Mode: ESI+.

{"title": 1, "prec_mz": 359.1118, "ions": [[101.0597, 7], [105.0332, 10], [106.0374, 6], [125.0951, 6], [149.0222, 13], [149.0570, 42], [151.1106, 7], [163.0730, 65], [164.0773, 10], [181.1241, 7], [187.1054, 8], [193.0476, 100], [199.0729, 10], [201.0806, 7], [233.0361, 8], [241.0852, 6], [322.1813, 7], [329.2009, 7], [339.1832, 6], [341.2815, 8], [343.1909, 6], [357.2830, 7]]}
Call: Tentative composition C19H19O7+. Observed at 4.6 min.
Peak formulas, by exact mass: 101.0597 C5H9O2+; 105.0332 C7H5O+; 125.0951 C8H13O+; 149.0222 C8H5O3+; 193.0476 C10H9O4+ loss of C9H10O3; 241.0852 C15H13O3+ loss of C4H6O4
Ranked candidates for C19H18O7 [M+H]+: O=C(OCCO)c1ccc(C(=O)OCCOC(=O)c2ccccc2)cc1 (0.14); COC(=O)c1ccc(COC(=O)c2cc(OC)c3c(c2)OCCO3)cc1 (0.04); something else (0.82)

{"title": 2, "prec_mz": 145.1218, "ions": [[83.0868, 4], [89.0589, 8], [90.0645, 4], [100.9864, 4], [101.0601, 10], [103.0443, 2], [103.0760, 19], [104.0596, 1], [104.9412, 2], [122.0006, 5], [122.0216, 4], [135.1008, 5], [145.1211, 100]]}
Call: C8H17O2+; most likely C8H16O2 as [M+H]+. No structure assigned. Observed at 4.6 min.
Peak formulas, by exact mass: 83.0868 C6H11+ loss of C2H6O2; 101.0601 C5H9O2+ loss of C3H8; 103.0760 C5H11O2+ loss of C3H6; 145.1211 C8H17O2+ (precursor)
Ranked candidates for C8H16O2 [M+H]+: Methyl heptanoate, CCCCCCC(=O)OC (0.38); octanoate, CCCCCCCC(=O)O (0.12); 2-Ethylhexanoic acid, CCCCC(CC)C(=O)O (0.05); something else (0.45)

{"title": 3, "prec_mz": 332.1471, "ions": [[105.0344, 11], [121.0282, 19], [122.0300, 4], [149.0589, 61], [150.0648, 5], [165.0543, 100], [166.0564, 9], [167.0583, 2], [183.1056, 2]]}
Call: Tentative composition C18H22NO5+. A better scan would help confirm this. Observed at 4.6 min.
Peak formulas, by exact mass: 105.0344 C7H5O+; 121.0282 C7H5O2+; 149.0589 C9H9O2+ loss of C9H13NO3; 165.0543 C9H9O3+ loss of C9H13NO2

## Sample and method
Source: Homo sapiens
Mass spectrometer: maXis
Run details: treatment: decomposition of donor body outdoors; method: reverse phase C18, positive ESI, maXis II; clinical group: deceased; extract: 80% methanol; material: skin swab
Title: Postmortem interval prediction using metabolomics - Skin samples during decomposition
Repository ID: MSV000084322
